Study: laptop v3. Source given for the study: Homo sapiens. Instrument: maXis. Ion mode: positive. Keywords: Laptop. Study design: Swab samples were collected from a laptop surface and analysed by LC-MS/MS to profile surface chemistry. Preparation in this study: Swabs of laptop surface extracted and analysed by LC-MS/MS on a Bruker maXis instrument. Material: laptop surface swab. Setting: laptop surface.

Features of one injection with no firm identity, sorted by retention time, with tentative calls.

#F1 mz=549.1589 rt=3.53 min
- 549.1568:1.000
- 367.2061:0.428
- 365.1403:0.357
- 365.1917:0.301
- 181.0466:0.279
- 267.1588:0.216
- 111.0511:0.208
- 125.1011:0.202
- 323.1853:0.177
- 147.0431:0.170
Best ion formula, uncertain: C24H30NaO13+. This scan alone may not settle the call.

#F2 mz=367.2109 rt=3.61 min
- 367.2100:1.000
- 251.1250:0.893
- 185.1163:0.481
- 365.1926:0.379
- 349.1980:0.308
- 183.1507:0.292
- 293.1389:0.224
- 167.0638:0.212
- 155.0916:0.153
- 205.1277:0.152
Best ion formula, uncertain: C20H31O6+. This scan alone may not settle the call.

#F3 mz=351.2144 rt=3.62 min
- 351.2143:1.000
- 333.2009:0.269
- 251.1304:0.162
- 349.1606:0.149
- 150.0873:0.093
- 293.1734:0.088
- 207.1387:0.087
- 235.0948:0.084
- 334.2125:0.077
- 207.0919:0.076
Best ion formula, uncertain: C20H31O5+. The call may need more than this one scan.

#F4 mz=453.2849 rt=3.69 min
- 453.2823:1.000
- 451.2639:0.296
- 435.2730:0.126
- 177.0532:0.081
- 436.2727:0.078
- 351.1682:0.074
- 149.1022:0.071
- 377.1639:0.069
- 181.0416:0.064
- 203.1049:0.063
Best ion formula, uncertain: C25H41O7+.

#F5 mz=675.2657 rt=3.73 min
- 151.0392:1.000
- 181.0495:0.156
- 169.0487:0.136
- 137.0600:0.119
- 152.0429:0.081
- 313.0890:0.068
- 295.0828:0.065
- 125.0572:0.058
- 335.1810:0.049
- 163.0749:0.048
[M+H]+ of C34H42O14; a weak lead is COc1cc(CC(CO)C(CO)Cc2ccc(OC3OC(COC(=O)c4ccc(O)c(OC)c4)C(O)C(O)C3O)c(OC)c2)ccc1O or something close to it. Confidence 0.52.
Assigned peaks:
- m/z 335.1810 C26H23+
- m/z 295.0828 C14H15O7+
- m/z 181.0495 C9H9O4+
- m/z 169.0487 C8H9O4+
- m/z 163.0749 C10H11O2+
- m/z 151.0392 C8H7O3+
- m/z 137.0600 C8H9O2+
Chance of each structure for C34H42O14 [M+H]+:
- 41% COc1cc(CC(CO)C(CO)Cc2ccc(OC3OC(COC(=O)c4ccc(O)c(OC)c4)C(O)C(O)C3O)c(OC)c2)ccc1O
- 59% other

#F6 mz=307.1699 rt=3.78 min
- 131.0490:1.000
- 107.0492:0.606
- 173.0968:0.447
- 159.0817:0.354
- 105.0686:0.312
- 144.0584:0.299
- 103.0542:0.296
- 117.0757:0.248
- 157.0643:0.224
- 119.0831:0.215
Best ion formula, uncertain: C21H23O2+. Possibly formed in the source.

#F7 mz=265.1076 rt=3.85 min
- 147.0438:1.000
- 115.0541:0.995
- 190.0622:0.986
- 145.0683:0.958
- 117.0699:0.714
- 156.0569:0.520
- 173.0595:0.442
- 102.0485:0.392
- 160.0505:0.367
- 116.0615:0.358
Ion C14H17O5+, likely [M+H]+ of C14H16O5; structure open. Confidence 0.75.
Assigned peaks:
- m/z 190.0622 C11H10O3+•
- m/z 173.0595 C11H9O2+ (C3H8O3 lost)
- m/z 156.0569 C11H8O+•
- m/z 147.0438 C9H7O2+ (C5H10O3 lost)
- m/z 117.0699 C9H9+ (C5H8O5 lost)
- m/z 116.0615 C9H8+•
- m/z 115.0541 C9H7+ (C5H10O5 lost)
Chance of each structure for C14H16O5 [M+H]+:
- 10% COC(=O)C=CC=Cc1cc(OC)c(O)c(OC)c1
- 90% other

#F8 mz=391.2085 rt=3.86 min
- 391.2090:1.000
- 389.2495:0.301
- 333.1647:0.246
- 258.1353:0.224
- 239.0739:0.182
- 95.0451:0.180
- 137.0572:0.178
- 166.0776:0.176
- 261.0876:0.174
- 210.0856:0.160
Best ion formula, uncertain: C20H32NaO6+.

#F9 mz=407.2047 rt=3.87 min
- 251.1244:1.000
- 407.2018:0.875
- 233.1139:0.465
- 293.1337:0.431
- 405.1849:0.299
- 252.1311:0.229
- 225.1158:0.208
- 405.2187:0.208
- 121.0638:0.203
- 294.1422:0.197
Best ion formula, uncertain: C20H32NaO7+. The call may need more than this one scan.

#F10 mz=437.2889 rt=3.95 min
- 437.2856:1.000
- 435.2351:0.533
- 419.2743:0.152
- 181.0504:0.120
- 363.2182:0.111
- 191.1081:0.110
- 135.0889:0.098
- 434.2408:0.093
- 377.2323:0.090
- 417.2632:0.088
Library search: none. No confident formula.

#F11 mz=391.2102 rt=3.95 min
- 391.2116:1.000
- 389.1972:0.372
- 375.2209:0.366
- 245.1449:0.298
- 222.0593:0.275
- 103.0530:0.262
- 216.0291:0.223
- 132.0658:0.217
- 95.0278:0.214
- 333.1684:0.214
Best ion formula, uncertain: C20H32NaO6+. This scan alone may not settle the call. Much of the strong signal is not assigned to this ion.

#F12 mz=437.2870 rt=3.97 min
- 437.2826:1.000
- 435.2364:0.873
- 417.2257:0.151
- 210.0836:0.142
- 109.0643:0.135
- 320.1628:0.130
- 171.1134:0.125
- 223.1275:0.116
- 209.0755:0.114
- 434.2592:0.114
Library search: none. No confident formula.

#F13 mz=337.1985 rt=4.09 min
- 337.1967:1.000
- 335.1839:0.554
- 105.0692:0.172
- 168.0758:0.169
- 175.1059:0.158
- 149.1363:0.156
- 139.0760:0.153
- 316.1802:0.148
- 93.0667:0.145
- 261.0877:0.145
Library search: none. No confident formula. Fragments with one fitting formula: 139.0760 C8H11O2+, 105.0692 C8H9+.

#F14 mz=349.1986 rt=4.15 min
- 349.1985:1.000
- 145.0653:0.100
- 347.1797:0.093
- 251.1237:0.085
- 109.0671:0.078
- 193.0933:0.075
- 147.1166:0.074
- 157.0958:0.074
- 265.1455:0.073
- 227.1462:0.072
Best ion formula, uncertain: C20H29O5+. This scan alone may not settle the call.

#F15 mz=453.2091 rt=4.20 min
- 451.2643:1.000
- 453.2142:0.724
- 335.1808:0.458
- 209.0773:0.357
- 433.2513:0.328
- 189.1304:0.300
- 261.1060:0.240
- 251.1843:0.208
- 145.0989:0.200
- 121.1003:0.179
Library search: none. No confident formula.
